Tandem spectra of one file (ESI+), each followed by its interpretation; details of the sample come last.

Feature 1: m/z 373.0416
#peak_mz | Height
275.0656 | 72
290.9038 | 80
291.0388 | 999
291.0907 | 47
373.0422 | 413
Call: Formula candidates: C11H15N2NaO9P+ (score 0.69, explains 60%). Top candidate: [M+Na]+ of C11H15N2O9P. Assuming C11H15N2NaO9P+: main product ions: 291.0388 C9H12N2O7P+, 275.0656 C11H12N2NaO5+. Elutes at 26 s.

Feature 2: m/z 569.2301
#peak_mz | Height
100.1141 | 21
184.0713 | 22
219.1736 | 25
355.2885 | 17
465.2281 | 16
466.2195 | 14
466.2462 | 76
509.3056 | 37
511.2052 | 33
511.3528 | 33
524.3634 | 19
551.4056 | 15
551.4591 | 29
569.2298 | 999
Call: Ion formula probably C33H38KO6+. Another ion of the same compound would help confirm this. Elutes at 136 s.

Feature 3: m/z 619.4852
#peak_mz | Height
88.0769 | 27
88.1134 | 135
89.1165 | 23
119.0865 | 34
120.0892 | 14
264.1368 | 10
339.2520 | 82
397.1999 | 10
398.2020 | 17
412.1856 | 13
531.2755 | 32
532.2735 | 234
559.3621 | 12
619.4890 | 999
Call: Fragments with one fitting formula: 119.0865 C9H11+, 88.0769 C4H10NO+. Elutes at 160 s.

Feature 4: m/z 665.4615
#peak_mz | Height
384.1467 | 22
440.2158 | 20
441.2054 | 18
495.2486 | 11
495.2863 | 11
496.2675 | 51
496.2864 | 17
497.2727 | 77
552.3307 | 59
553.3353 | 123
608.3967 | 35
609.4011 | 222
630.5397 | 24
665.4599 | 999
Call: Ion formula probably C42H64O4P+. The selected precursor is its M+2 isotope peak. Elutes at 456 s.

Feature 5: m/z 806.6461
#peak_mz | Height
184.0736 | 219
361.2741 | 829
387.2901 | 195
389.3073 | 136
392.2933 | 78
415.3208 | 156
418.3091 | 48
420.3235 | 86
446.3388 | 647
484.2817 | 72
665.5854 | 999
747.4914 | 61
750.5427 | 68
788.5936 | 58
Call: Likely the lipid HexCer 40:1;O2 (C46H89NO8, [M+Na]+). Another ion of the same compound would help confirm this. Confidence 0.84. Elutes at 465 s.
Fragment ions: 389.3073 C25H41O3+

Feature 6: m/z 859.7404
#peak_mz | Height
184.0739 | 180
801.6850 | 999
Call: Ion formula probably C48H100N4O6P+. Another ion of the same compound would help confirm this. Confidence 0.56. Elutes at 479 s.
Fragment ions: 801.6850 C46H94N2O6P+ loss of C2H6N2; 184.0739 C5H15NO4P+

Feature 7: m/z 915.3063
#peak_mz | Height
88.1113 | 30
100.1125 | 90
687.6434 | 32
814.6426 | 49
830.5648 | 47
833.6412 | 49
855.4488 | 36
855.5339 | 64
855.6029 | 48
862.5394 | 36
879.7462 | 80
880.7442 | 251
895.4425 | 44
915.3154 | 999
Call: Fragments with one fitting formula: 100.1125 C6H14N+, 88.1113 C5H14N+. Elutes at 540 s.

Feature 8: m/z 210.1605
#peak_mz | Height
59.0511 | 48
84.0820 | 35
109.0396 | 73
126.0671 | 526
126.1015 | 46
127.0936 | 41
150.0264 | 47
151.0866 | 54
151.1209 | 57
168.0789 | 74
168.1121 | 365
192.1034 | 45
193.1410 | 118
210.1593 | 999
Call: Ion formula probably C11H20N3O+. The call may need more than this one scan. Confidence 0.68. Elutes at 687 s.
Fragment ions: 210.1593 C11H20N3O+ (precursor); 151.0866 C8H11N2O+ loss of C3H9N; 126.0671 C5H8N3O+ loss of C6H12; 109.0396 C5H5N2O+; 84.0820 C5H10N+

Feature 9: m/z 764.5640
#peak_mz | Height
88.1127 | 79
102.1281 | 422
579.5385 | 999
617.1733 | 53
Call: Fragments with one fitting formula: 102.1281 C6H16N+, 88.1127 C5H14N+. Elutes at 689 s.

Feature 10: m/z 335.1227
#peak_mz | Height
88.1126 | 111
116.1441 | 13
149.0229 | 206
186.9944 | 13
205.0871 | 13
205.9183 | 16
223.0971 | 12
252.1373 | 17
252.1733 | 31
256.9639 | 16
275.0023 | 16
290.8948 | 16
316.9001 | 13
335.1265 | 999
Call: Formula candidates: C16H19N2O6+ (score 0.16, explains 46%). Fragments with one fitting formula: 116.1441 C7H18N+, 88.1126 C5H14N+. Elutes at 907 s.

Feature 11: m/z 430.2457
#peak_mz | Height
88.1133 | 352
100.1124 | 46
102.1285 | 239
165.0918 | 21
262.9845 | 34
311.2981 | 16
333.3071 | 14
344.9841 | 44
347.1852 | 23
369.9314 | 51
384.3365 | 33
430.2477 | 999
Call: Formula candidates: C21H36NO8+ (score 0.10, explains 54%). Fragments with one fitting formula: 102.1285 C6H16N+, 100.1124 C6H14N+, 88.1133 C5H14N+. Elutes at 940 s.

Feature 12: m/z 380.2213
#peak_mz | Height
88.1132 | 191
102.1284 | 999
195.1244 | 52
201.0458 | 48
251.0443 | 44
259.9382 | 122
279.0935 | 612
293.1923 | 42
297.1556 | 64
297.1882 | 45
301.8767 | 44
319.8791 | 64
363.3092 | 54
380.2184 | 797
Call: Fragments with one fitting formula: 102.1284 C6H16N+, 88.1132 C5H14N+. Elutes at 1035 s.

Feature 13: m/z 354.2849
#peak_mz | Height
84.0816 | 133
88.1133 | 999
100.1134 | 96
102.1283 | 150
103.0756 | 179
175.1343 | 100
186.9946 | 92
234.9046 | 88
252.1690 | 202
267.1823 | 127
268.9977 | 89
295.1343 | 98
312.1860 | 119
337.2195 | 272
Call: Ion formula probably C17H40NO6+. The call may need more than this one scan. Confidence 0.71. Elutes at 1065 s.
Fragment ions: 267.1823 C12H27O6+ loss of C5H13N; 175.1343 C9H19O3+; 103.0756 C5H11O2+

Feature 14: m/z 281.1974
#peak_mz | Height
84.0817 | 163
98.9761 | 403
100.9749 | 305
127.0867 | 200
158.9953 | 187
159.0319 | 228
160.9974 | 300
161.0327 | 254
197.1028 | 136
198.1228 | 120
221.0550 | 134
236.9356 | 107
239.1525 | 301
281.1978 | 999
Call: Fragments with one fitting formula: 84.0817 C5H10N+. Possible markers: 84.0817 (lysine or pipecolate immonium). Elutes at 1131 s.

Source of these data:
Sample origin: Homo sapiens
This injection: treatment: peak exercise; method: reversed-phase LC-MS, positive mode, QTOF; clinical group: scleroderma, high risk, borderline pulmonary pressures; material: plasma
Study: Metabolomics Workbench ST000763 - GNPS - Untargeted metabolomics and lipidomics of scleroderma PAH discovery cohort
